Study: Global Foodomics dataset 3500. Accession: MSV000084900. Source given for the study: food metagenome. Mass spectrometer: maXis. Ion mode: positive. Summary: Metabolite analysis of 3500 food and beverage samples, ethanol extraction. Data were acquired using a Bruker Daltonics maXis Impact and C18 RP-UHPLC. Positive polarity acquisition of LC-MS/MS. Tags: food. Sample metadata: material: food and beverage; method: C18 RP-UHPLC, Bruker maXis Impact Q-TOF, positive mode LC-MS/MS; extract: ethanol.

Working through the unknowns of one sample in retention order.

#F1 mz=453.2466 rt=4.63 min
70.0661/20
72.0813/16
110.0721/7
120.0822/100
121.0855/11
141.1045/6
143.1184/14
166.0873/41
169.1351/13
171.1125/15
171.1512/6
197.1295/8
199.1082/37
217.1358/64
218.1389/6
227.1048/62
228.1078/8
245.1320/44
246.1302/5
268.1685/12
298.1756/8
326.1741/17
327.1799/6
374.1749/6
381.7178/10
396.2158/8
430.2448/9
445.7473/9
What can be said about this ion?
Low-mass fragments fit 143.1184 C7H15N2O+, 72.0813 C4H10N+, 70.0661 C4H8N+. Often a marker: 70.0661 (proline immonium); isomers are possible. Formula: undetermined. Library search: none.

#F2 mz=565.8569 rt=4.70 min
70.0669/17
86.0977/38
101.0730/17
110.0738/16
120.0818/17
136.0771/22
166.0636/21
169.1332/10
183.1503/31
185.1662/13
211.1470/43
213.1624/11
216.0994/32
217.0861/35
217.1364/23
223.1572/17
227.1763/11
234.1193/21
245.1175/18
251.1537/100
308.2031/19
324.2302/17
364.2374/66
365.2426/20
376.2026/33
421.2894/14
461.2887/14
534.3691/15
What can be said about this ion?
Formula: undetermined. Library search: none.

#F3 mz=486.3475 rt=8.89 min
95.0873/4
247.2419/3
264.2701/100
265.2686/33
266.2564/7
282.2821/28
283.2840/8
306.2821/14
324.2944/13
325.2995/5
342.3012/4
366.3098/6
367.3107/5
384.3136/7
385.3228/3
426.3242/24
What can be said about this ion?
Mass differences fit C2H4O2 to 426.3242, C6H10O5 to 324.2944, C6H12O6 to 306.2821. Formula: undetermined. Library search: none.

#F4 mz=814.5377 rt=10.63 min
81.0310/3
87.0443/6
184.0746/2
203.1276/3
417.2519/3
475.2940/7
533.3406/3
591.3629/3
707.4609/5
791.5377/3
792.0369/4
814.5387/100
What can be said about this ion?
Ion formula C47H77NO8P+; adduct and structure open. This scan alone may not settle the call. Confidence 0.94.

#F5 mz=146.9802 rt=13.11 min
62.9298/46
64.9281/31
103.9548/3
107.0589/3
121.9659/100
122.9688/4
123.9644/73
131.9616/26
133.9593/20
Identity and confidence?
Reads as inorganic or metal-containing ion. Confidence 0.80.

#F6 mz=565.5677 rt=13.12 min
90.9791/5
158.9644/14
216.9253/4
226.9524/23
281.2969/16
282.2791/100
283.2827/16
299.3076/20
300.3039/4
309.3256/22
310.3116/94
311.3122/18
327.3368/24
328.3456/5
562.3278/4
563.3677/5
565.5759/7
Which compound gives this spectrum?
Tentatively N-[2-(hexadecanoylamino)ethyl]octadecanamide, CCCCCCCCCCCCCCCCCC(=O)NCCNC(=O)CCCCCCCCCCCCCCC or a related isomer (C36H72N2O2, [M+H]+). Class: Fatty Acyls. Confidence 0.55.
Candidates for C36H72N2O2 [M+H]+, with the chance of each: N-[2-(hexadecanoylamino)ethyl]octadecanamide, CCCCCCCCCCCCCCCCCC(=O)NCCNC(=O)CCCCCCCCCCCCCCC, p=55%; not listed, p=45%
